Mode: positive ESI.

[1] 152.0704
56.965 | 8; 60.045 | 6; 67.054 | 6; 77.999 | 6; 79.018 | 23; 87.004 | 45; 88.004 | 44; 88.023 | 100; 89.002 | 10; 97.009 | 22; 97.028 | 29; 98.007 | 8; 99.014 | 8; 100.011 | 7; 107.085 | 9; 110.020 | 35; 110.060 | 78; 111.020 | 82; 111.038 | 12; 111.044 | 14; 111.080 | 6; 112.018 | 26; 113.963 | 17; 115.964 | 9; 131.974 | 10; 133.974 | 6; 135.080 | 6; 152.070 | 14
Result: Mass differences fit C2H2O to 110.060. Likely formula C8H9NO2 ([M+H]+, ion C8H10NO2+). Much of the strong signal is not assigned to this ion. Elutes at 6.1 min.

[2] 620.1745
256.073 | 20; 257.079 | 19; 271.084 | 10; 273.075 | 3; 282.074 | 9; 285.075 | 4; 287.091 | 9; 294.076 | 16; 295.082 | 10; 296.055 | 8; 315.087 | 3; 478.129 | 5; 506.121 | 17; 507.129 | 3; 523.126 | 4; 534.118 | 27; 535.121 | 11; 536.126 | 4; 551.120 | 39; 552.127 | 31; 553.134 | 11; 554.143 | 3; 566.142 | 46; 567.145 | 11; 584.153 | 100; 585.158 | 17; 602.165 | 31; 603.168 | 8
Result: Mass differences fit H2O to 602.165, 2 H2O to 584.153, 3 H2O to 566.142. Elutes at 6.1 min.

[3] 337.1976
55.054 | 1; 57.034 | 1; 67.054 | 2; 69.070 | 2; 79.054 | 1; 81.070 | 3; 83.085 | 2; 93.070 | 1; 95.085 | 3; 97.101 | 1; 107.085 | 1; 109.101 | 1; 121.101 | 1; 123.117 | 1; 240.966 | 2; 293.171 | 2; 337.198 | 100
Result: Likely C1CN(c2nc(N3CCOCC3)nc(N3CCOCC3)n2)CCO1 (C15H24N6O3, [M+H]+). This scan alone may not settle the call. Elutes at 6.1 min.
Ranked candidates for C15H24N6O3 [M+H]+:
  C1CN(c2nc(N3CCOCC3)nc(N3CCOCC3)n2)CCO1 (0.72)
  none of these (0.28)

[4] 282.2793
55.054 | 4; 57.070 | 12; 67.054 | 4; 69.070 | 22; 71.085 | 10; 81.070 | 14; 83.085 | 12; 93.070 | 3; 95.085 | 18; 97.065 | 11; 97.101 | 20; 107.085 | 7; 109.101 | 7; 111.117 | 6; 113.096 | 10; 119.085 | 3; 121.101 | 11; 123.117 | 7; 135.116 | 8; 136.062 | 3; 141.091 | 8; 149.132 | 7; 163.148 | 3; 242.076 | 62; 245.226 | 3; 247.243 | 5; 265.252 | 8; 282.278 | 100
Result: Mass differences fit NH3 to 265.252. The ion is C18H36NO+. Class: Fatty Acyls. Elutes at 6.0 min.

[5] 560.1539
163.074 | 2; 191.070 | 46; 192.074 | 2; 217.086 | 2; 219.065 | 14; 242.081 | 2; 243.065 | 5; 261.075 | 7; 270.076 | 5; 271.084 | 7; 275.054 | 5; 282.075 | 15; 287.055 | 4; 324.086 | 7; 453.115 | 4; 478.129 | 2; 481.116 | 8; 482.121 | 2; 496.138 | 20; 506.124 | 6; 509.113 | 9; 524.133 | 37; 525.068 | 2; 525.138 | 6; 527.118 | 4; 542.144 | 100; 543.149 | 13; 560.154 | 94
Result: Mass differences fit H2O to 542.144, 2 H2O to 524.133, CH2O2 + H2O to 496.138. [M+H]+ of C30H25NO10; a weak lead is COc1cc(O)c2c(c1)C1=CC3=Nc4cc(C)c(-c5cc(OC)cc(O)c5C(=O)O)cc4OC3(O)CC1(C)OC2=O or something close to it. Class: Benzoxazines. Elutes at 6.2 min.
Ranked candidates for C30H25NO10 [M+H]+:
  COc1cc(O)c2c(c1)C1=CC3=Nc4cc(C)c(-c5cc(OC)cc(O)c5C(=O)O)cc4OC3(O)CC1(C)OC2=O (0.41)
  none of these (0.59)

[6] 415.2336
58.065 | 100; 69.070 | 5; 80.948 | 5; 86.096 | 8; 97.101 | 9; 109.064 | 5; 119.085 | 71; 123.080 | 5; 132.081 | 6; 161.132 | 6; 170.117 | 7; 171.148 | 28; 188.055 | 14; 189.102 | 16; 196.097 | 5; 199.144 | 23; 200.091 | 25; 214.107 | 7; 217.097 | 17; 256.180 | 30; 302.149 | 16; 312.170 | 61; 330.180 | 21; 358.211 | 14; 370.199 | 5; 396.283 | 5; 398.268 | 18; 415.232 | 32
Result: [M+H]+ of C22H30N4O4; a weak lead is Tentoxin, CC(C)CC1NC(=O)C(C)N(C)C(=O)CNC(=O)C(=Cc2ccccc2)N(C)C1=O or something close to it. Class: Carboxylic acids and derivatives. Elutes at 6.1 min.
Ranked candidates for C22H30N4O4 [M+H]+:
  Tentoxin, CC(C)CC1NC(=O)C(C)N(C)C(=O)CNC(=O)C(=Cc2ccccc2)N(C)C1=O (0.69)
  CC(C)CC1NC(=O)C(=Cc2ccccc2)N(C)C(=O)CNC(=O)C(C)N(C)C1=O (0.03)
  none of these (0.28)

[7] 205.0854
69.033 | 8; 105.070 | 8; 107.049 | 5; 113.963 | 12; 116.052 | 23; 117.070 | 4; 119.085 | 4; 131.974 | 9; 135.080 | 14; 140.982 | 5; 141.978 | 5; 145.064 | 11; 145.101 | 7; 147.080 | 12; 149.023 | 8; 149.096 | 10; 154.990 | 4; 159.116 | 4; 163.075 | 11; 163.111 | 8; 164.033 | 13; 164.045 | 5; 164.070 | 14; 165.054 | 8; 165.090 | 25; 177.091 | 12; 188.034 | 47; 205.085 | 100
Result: Mass differences fit CO to 177.091, C2H2O to 163.075, C4H8 to 149.023, C2H4O2 to 145.064. Best ion formula, uncertain: C12H13O3+. Elutes at 6.0 min.

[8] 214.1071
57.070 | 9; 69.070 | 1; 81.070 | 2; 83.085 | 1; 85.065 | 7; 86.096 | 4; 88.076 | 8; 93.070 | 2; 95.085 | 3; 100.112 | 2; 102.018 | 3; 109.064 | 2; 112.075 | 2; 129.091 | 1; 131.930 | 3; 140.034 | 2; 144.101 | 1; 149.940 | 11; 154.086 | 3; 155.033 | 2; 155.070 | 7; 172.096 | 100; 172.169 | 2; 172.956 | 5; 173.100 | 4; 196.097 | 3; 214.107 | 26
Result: Mass differences fit C2H2O to 172.096. Likely formula C10H15NO4 ([M+H]+, ion C10H16NO4+). Elutes at 6.0 min.

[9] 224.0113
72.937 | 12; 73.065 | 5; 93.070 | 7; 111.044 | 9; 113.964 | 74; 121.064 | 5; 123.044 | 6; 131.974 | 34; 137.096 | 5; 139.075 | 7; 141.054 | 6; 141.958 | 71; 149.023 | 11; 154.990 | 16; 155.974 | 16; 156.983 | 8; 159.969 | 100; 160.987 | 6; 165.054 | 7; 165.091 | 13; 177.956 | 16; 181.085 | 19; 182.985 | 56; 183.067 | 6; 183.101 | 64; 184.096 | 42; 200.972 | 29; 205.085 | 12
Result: Reads as iron adduct ion (FeC7H10N3O2+). Elutes at 6.0 min.

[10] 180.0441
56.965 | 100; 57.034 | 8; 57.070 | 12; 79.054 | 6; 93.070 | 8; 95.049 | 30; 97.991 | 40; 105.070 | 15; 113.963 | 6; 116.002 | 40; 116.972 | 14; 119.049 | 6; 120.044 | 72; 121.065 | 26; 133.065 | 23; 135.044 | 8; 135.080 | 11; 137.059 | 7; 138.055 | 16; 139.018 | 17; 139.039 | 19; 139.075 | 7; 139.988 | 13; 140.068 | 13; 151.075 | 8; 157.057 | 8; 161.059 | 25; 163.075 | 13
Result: Reads as calcium adduct ion (CaC6H10N3O+). This scan alone may not settle the call. Elutes at 6.2 min.

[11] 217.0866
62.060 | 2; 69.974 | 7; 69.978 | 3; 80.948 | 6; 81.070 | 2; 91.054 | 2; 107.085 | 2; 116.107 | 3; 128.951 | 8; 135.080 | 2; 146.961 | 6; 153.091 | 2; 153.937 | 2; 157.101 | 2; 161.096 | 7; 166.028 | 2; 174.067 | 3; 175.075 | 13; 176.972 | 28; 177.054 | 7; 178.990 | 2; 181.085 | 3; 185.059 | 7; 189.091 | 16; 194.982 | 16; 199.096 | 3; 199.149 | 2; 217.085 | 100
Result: Mass differences fit CO to 189.091, C2H2O to 175.075. Best ion formula, uncertain: C13H13O3+. Another ion of the same compound would help confirm this. Elutes at 6.1 min.

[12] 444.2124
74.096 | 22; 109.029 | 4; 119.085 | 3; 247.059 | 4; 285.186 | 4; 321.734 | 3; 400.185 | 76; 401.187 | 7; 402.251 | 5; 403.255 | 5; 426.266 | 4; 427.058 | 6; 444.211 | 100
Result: Low-mass fragments fit 109.029 C6H5O2+, 74.096 C4H12N+. Formula candidates: C23H30N3O6+ (score 0.55, explains 56%). The first would be C23H29N3O6 as [M+H]+. Elutes at 6.0 min.

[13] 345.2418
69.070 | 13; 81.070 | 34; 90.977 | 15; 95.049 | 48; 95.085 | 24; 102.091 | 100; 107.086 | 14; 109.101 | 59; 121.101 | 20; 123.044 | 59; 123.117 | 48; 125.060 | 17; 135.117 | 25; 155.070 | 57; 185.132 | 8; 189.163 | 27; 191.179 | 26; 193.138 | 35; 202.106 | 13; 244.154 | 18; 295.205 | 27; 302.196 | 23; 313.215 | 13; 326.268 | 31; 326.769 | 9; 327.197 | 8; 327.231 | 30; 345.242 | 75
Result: Mass differences fit H2O to 327.231, CH4O to 313.215. The ion is C22H33O3+. Elutes at 6.1 min.

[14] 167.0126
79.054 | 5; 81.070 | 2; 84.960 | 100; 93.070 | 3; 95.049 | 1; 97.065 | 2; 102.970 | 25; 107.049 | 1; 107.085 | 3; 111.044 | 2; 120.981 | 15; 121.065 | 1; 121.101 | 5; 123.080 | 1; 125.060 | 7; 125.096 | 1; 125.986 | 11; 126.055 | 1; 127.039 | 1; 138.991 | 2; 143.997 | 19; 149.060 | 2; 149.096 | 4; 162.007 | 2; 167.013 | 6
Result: Reads as inorganic or metal-containing ion. Elutes at 6.0 min.

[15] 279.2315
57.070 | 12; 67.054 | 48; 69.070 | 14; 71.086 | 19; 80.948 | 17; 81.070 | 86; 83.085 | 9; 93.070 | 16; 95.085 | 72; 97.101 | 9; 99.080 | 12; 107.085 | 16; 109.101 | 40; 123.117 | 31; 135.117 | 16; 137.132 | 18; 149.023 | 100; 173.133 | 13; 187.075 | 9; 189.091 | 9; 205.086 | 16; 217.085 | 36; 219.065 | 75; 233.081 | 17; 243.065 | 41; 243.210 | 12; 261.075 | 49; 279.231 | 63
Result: Mass differences fit 2 H2O to 243.210. The ion is C18H31O2+. Elutes at 6.1 min.

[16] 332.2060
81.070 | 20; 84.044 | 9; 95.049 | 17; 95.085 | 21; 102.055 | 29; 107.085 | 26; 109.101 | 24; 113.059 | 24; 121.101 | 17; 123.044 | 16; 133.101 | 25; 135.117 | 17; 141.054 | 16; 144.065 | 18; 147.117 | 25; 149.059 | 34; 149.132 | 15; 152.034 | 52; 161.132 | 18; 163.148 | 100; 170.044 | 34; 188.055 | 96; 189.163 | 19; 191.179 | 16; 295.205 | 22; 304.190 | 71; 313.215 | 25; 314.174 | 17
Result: Best ion formula, uncertain: C16H30NO6+. The call may need more than this one scan. Elutes at 6.1 min.

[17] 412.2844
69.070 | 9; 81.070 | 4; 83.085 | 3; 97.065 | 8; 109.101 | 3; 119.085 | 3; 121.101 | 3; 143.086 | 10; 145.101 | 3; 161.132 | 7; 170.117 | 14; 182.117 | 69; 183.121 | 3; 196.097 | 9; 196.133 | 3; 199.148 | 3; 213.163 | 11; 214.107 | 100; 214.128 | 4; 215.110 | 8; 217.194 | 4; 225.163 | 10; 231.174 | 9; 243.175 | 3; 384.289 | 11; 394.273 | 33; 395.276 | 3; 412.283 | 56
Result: Mass differences fit H2O to 394.273, CO to 384.289. The ion is C26H38NO3+. Elutes at 6.0 min.

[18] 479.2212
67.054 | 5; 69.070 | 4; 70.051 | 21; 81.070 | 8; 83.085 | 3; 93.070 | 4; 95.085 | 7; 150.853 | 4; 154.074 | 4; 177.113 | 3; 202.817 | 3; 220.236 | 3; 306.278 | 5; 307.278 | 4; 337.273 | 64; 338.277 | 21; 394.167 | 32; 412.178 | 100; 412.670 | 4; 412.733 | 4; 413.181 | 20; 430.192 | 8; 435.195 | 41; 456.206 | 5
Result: Low-mass fragments fit 95.085 C7H11+, 81.070 C6H9+. Elutes at 6.1 min.

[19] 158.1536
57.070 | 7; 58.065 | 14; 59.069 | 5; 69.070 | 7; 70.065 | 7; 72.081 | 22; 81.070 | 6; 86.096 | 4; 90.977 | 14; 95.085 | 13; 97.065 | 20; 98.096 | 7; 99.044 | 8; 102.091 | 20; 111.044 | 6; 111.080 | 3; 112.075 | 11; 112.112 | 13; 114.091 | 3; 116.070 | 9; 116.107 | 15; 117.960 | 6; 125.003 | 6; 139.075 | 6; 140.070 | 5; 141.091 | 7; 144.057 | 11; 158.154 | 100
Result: Mass differences fit C3H6 to 116.107, C2H6O to 112.112, C4H8 to 102.091. Likely formula C9H19NO ([M+H]+, ion C9H20NO+). Elutes at 6.2 min.

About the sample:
Instrument: Q Exactive
Sample: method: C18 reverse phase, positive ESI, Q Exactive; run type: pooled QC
Dataset: Chemical and Genetic Fungal Diversity
Tags: LCMS, ALTERNARIA
